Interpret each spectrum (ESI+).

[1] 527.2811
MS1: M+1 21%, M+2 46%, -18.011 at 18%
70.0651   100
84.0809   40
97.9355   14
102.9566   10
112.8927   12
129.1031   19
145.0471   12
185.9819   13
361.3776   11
By mass alone: 84.0809 C5H10N+, 70.0651 C4H8N+. Formula: undetermined. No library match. Observed at 15.5 min. CE 50.

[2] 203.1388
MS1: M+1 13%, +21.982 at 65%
46.0140   16
58.5996   15
78.4295   17
84.0810   21 = C5H10N+
84.7744   18
86.0963   100 = C5H12N+
90.6916   17
Ion formula C9H19N2O3+; adduct and structure open. Likely class: Carboxylic acids and derivatives. Observed at 15.5 min. CE 50.
Possible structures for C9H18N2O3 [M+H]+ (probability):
  Leu-ala, CC(C)CC(N)C(=O)NC(C)C(=O)O: 0.15
  Ala-Leu, CC(C)CC(NC(=O)C(C)N)C(=O)O: 0.06
  Ala-Ile, CCC(C)C(NC(=O)C(C)N)C(=O)O: 0.05
  none of these: 0.74

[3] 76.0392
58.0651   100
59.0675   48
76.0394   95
Tentative composition C2H6NO2+. Observed at 15.4 min. CE 50.

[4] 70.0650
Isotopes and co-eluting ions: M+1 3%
41.0385   1 = C3H5+ (loss of CH3N)
43.0542   1 = C3H7+ (loss of HCN)
68.0493   1
70.0650   100 = C4H8N+ precursor
Ion formula C4H8N+; adduct and structure open. Observed at 15.5 min. CE 50.

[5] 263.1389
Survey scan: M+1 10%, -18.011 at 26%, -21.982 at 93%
70.0651   100 = C4H8N+
86.0961   5 = C5H12N+
95.0349   3
98.2961   3
106.4131   3
111.3297   3
136.6710   3
228.4169   20
Ion C14H19N2O3+, likely [M+H]+ of C14H18N2O3; structure open. A better scan would help confirm this. Observed at 15.5 min. CE 50.
Possible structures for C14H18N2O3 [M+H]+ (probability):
  Prolylyphenylalanine, O=C(O)C(Cc1ccccc1)NC(=O)C1CCCN1: 0.29
  none of these: 0.71

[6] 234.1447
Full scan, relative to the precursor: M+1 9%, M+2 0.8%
56.0493   3
84.0807   100 = C5H10N+
129.1023   5 = C6H13N2O+
130.0862   2
[M+H]+ of C9H19N3O4; probably Seryl-lysine, NCCCCC(NC(=O)C(N)CO)C(=O)O or a near isomer. Likely class: Carboxylic acids and derivatives. Observed at 15.4 min. CE 50.
Possible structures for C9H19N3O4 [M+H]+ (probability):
  Seryl-lysine, NCCCCC(NC(=O)C(N)CO)C(=O)O: 0.76
  none of these: 0.24

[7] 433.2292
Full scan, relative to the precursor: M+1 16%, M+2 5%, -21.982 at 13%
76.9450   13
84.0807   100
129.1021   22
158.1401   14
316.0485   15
By mass alone: 158.1401 C6H16N5+, 129.1021 C6H13N2O+, 84.0807 C5H10N+. Formula: undetermined. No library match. Observed at 15.5 min. CE 50.

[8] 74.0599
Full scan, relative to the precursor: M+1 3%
41.0247   2
44.6024   3
46.0651   5 = C2H8N+ (loss of CO)
56.0494   85 = C3H6N+ (loss of H2O)
57.0334   41 = C3H5O+ (loss of NH3)
57.7306   3
74.0600   100 = C3H8NO+ precursor
Ion C3H8NO+, likely [M+H]+ of C3H7NO; structure open. Observed at 15.5 min. CE 50.
Possible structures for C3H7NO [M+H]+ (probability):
  Aminoacetone, CC(=O)CN: 0.39
  Propanamide, CCC(N)=O: 0.09
  2-aminoprop-2-en-1-ol, C=C(N)CO: 0.03
  none of these: 0.49

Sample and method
Mass spectrometer: Thermo Orbitrap Exploris 240
Run type: pooled QC
Sample: material: Bacterial cells
Data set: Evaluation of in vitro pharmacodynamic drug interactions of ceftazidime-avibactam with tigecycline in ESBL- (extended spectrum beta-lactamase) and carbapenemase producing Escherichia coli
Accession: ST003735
